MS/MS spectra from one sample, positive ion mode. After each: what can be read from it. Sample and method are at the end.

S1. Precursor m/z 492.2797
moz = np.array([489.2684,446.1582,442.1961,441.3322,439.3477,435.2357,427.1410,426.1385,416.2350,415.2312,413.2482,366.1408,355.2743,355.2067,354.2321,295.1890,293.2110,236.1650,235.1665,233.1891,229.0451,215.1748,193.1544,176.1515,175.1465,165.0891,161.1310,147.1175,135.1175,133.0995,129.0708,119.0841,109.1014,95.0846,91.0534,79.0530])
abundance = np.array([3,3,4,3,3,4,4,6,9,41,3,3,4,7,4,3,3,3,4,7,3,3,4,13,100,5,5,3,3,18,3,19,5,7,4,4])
label = ["","","","","","","","","","","","","","","","","","","","","","","","","C13H19+","C10H13O2+","C12H17+","","","C10H13+","","C9H11+","","C7H11+","",""]
What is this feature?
Likely formula C23H38O10 ([M+NH4]+, ion C23H42NO10+). Confidence 0.84. tR 5.5 min.
Candidates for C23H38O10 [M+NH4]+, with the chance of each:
- 0.09 (4,6,7,9-tetraacetyloxy-5-propyldecan-2-yl) acetate, CCCC(C(CC(C)OC(C)=O)OC(C)=O)C(OC(C)=O)C(CC(C)OC(C)=O)OC(C)=O
- 0.05 CCCC(CC(CC(CC(CC(C)OC(C)=O)OC(C)=O)OC(C)=O)OC(C)=O)OC(C)=O (in silico)
- 0.86 other

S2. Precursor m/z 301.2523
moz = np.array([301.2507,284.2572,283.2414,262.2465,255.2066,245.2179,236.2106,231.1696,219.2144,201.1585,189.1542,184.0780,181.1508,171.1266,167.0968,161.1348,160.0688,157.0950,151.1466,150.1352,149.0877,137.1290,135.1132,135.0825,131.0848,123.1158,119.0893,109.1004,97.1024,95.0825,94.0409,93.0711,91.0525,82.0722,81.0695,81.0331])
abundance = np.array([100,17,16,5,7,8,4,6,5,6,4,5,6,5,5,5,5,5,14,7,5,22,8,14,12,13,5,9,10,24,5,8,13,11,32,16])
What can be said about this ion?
Ion formula probably C21H33O+. This scan alone may not settle the call. tR 5.5 min.

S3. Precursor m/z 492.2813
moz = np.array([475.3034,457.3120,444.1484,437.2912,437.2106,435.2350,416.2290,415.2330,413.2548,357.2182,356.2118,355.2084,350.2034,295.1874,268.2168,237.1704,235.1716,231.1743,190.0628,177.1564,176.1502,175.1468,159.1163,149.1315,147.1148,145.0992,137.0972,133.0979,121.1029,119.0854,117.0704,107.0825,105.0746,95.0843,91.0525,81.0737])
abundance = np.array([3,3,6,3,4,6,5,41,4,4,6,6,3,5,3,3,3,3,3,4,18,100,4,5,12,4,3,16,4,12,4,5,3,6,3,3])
label = ["","","","","","","","","","","C21H27FN3O+","","","","","","","","","","","C13H19+","","","C11H15+","C11H13+","","","","","","","","C7H11+","",""]
Best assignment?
Ion formula probably C30H36F2N3O+. This scan alone may not settle the call. Confidence 0.75. tR 5.5 min.

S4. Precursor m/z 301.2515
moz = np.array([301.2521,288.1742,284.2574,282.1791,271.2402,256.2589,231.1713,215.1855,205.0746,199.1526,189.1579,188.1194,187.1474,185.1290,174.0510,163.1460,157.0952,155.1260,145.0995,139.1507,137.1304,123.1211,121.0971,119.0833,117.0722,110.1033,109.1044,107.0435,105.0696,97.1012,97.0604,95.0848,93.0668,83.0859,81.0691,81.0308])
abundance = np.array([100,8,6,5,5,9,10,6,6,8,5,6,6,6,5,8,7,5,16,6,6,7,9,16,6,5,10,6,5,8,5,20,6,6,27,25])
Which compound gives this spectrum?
Precursor loses CH2O to 271.2402. Low-mass fragments fit 145.0995 C11H13+, 105.0696 C8H9+, 95.0848 C7H11+, 81.0691 C6H9+. tR 5.5 min.

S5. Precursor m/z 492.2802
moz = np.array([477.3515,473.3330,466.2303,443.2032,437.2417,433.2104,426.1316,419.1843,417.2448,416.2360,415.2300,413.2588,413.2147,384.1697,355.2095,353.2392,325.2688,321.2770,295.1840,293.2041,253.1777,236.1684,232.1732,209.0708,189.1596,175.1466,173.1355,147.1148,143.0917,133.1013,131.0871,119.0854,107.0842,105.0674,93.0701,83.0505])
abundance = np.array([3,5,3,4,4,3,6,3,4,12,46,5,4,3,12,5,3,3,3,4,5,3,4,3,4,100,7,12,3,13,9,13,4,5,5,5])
label = ["","","","","","","","","","","C21H35O8+ (loss of C2H7NO2)","","","","C19H31O6+","","","","","","C15H25O3+","","","","","C13H19+","","C11H15+","","","","C9H11+","C8H11+","","C7H9+",""]
Identity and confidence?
Likely formula C23H38O10 ([M+NH4]+, ion C23H42NO10+). Class: Carboxylic acids and derivatives. Confidence 0.81. tR 5.5 min.
Candidates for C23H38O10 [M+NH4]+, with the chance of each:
- 0.09 (4,6,7,9-tetraacetyloxy-5-propyldecan-2-yl) acetate, CCCC(C(CC(C)OC(C)=O)OC(C)=O)C(OC(C)=O)C(CC(C)OC(C)=O)OC(C)=O
- 0.05 CCCC(CC(CC(CC(CC(C)OC(C)=O)OC(C)=O)OC(C)=O)OC(C)=O)OC(C)=O (in silico)
- 0.86 other

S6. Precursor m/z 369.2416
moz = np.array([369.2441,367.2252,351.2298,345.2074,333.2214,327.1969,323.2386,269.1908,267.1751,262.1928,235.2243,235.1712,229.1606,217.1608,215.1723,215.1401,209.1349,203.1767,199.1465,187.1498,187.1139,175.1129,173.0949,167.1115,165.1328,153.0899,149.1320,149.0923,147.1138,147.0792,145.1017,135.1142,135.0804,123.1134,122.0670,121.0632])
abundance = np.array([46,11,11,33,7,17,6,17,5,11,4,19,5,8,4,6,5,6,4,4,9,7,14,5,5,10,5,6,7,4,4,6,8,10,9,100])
label = ["","","C24H31O2+ (loss of H2O)","","","","","","","","","","","","","","","","C15H19+","","","","C12H13O+","","","C9H13O2+","C11H17+","","","C10H11O+","","","","","","C8H9O+"]
Annotation?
Ion formula probably C24H33O3+. Confidence 0.59. tR 5.5 min.

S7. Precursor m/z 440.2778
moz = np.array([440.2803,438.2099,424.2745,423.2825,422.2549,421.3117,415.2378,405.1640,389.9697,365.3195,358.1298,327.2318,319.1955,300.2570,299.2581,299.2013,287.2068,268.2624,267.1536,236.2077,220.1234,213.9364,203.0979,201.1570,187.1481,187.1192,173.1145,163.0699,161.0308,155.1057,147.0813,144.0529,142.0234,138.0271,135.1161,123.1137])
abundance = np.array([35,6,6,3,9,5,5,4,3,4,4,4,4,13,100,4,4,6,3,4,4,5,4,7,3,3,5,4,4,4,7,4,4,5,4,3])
label = ["C27H38NO4+ (precursor)","","","","","","","","","","","","","","C21H33N+•","","","","","","","","","","","","","","","C9H15O2+","","","","","",""]
What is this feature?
Ion formula probably C27H38NO4+. Confidence 0.59. tR 5.5 min.

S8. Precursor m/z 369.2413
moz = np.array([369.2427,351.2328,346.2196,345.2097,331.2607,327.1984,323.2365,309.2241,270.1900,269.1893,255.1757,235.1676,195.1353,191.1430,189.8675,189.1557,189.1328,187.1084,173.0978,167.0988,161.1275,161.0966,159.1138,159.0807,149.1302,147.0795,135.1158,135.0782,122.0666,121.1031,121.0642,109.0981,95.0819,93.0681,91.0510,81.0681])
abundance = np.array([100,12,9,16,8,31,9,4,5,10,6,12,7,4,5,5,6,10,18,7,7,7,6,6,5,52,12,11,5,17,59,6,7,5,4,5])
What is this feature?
Low-mass fragments fit 161.1275 C7H17N2O2+, 135.1158 C10H15+, 121.0642 C8H9O+. tR 5.6 min.

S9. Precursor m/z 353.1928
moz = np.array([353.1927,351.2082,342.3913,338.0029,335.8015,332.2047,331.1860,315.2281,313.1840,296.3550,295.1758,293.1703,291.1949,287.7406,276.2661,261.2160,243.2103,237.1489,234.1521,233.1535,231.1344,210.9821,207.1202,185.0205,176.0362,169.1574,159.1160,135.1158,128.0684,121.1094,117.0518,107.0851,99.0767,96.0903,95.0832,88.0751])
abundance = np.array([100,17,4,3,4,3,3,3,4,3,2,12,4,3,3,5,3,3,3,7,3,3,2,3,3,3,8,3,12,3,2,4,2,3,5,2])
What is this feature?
Precursor loses C2H4O2 to 293.1703. Low-mass fragments fit 169.1574 C11H21O+, 159.1160 C12H15+, 135.1158 C10H15+, 107.0851 C8H11+, 88.0751 C4H10NO+. tR 5.6 min.

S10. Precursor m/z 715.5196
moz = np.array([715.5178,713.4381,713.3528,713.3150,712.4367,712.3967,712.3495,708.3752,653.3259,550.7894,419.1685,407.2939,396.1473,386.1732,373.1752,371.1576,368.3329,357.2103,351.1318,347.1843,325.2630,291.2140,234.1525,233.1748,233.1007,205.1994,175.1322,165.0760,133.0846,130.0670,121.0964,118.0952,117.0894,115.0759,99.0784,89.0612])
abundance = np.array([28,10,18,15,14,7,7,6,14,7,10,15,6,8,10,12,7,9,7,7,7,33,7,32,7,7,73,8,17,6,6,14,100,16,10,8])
label = ["C36H75O13+ (precursor)","","","","","","","","","","","","","","","","","C15H33O9+","","","","C15H31O5+","","","C10H17O6+","","C9H19O3+","","C6H13O3+","","","","C6H13O2+","","",""]
Which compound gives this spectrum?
[M+H]+ of C36H74O13; best candidate, uncertain: PPG (12), CC(O)COC(C)COC(C)COC(C)COC(C)COC(C)COC(C)COC(C)COC(C)COC(C)COC(C)COC(C)CO. Confidence 0.52. tR 5.6 min.
Candidates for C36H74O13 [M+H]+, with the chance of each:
- 0.52 PPG (12), CC(O)COC(C)COC(C)COC(C)COC(C)COC(C)COC(C)COC(C)COC(C)COC(C)COC(C)COC(C)CO
- 0.48 other

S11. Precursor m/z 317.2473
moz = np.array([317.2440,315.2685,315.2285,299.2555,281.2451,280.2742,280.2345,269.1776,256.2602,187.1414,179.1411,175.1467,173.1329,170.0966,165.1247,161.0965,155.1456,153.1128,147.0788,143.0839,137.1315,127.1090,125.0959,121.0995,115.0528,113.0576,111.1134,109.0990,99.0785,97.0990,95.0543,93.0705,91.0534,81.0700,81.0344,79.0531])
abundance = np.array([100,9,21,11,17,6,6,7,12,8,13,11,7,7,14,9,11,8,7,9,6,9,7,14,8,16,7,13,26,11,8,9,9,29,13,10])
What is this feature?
The ion is C21H33O2+. This scan alone may not settle the call. tR 5.6 min.

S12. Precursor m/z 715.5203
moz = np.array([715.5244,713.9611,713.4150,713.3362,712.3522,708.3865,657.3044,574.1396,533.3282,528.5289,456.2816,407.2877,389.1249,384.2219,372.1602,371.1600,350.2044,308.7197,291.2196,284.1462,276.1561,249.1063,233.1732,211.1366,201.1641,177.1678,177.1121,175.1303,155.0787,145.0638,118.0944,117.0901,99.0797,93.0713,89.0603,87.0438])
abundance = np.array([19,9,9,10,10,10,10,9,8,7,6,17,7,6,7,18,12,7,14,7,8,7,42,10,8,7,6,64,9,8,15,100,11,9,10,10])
label = ["","","","","","","","","","","","","","","","","C20H30O5+•","","","","","","C12H25O4+","","","","","","","C10H9O+","","C6H13O2+","C6H11O+","","","C4H7O2+"]
Best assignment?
Likely PPG (12), CC(O)COC(C)COC(C)COC(C)COC(C)COC(C)COC(C)COC(C)COC(C)COC(C)COC(C)COC(C)CO (C36H74O13, [M+H]+). This scan alone may not settle the call. Confidence 0.77. tR 5.6 min.
Candidates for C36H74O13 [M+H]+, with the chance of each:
- 0.77 PPG (12), CC(O)COC(C)COC(C)COC(C)COC(C)COC(C)COC(C)COC(C)COC(C)COC(C)COC(C)COC(C)CO
- 0.23 other

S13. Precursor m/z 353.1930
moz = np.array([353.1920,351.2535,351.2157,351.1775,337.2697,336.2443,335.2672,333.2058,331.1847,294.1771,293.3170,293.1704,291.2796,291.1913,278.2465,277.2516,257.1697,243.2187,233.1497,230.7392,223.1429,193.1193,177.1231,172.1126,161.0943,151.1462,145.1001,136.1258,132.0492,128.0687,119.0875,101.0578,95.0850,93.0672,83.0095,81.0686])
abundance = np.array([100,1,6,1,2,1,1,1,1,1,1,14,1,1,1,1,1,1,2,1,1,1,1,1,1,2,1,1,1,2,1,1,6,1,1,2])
label = ["C17H30NaO6+ (precursor)","","","","","","","","","","","C15H26NaO4+ (loss of C2H4O2)","","C16H28NaO3+ (loss of CH2O3)","","","C12H26NaO4+ (loss of C5H4O2)","","C13H22NaO2+","","","","C10H18NaO+","","C11H13O+","C11H19+","C11H13+","","","","","","C7H11+","","C2H4NaO2+","C6H9+"]
Best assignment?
The ion is C17H30NaO6+. This scan alone may not settle the call. Confidence 0.93. tR 5.6 min.

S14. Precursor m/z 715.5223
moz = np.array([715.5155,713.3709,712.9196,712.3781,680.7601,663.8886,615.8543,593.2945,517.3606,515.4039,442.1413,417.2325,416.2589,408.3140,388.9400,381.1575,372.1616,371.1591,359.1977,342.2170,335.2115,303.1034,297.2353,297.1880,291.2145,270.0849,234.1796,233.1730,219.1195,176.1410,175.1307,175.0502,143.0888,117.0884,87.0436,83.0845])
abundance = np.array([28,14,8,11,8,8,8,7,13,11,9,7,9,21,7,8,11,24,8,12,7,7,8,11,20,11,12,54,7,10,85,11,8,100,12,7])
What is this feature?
Low-mass fragments fit 87.0436 C4H7O2+, 83.0845 C6H11+. tR 5.6 min.

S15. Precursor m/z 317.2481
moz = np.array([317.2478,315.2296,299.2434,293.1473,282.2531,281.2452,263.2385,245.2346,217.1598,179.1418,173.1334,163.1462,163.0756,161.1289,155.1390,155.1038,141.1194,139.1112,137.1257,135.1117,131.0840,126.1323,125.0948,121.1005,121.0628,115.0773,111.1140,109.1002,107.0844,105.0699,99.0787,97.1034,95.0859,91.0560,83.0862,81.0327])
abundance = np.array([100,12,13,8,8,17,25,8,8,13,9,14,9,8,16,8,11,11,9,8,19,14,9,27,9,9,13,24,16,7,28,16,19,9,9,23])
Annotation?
Low-mass fragments fit 139.1112 C9H15O+, 125.0948 C8H13O+, 121.1005 C9H13+, 109.1002 C8H13+, 107.0844 C8H11+, 81.0327 C5H5O+. tR 5.6 min.

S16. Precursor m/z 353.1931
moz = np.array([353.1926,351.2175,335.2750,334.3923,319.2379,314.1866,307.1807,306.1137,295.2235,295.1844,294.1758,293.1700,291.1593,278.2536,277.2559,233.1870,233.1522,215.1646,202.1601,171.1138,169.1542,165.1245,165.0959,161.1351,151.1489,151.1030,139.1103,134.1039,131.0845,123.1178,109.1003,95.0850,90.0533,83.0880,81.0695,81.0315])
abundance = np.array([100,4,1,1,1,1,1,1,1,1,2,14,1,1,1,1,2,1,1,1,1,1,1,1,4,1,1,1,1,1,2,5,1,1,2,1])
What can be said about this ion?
Precursor loses C2H4O2 to 293.1700. Low-mass fragments fit 139.1103 C9H15O+, 131.0845 C10H11+, 109.1003 C8H13+, 95.0850 C7H11+, 81.0695 C6H9+. tR 5.6 min.

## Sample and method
Species: Homo sapiens
MS platform: maXis impact HD
Material: stool (fecal swab)
Extract: 90% ethanol-water
Method: reverse-phase C18 LC-MS, maXis Impact HD qTOF
Dataset: American Gut Phase 1 - Metabolomics
